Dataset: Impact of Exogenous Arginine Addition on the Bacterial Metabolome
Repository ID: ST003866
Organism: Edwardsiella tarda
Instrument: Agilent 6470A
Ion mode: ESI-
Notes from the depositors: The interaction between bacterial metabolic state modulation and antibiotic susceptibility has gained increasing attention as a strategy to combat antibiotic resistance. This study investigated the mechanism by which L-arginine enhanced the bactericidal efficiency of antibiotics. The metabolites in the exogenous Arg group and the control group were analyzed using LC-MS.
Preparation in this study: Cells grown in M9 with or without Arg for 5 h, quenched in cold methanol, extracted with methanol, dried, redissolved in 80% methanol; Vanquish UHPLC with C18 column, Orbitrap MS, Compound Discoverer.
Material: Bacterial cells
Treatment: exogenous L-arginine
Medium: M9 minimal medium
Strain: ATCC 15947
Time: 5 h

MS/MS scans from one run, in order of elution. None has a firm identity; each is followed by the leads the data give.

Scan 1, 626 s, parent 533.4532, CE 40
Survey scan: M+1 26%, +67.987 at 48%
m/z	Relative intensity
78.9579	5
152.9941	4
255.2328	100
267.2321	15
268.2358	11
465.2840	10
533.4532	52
Candidate ion formulas, none certain: C29H61N2O6- (score 0.18, explains 55%).

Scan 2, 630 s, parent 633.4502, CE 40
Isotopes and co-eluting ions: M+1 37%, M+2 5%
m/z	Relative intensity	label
78.9578	7	O3P-
110.9840	6	CH4O4P-
167.0102	3
227.2011	100	C14H27O2-
228.2045	3
255.2327	36	C16H31O2-
423.2522	3
633.4501	16	C34H66O8P- (precursor)
C34H66O8P-; most likely C34H67O8P as [M-H]-. No structure assigned. Class: Glycerophospholipids. Estimated probability 0.97.
Chance of each structure for C34H67O8P [M-H]-: CCCCCCCCCCCCCCCC(=O)OCC(COP(=O)(O)OC)OC(=O)CCCCCCCCCCCCC: 28%; CCCCCCCCCCCCCCCC(=O)OC(COC(=O)CCCCCCCCCCCCC)COP(=O)(O)OC: 22%; other: 50%

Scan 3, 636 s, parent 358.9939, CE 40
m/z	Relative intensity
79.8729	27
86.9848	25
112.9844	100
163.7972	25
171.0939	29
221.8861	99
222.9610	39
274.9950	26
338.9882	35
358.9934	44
Likely inorganic or metal-containing ion. Estimated probability 0.65. The spectrum may be mixed.
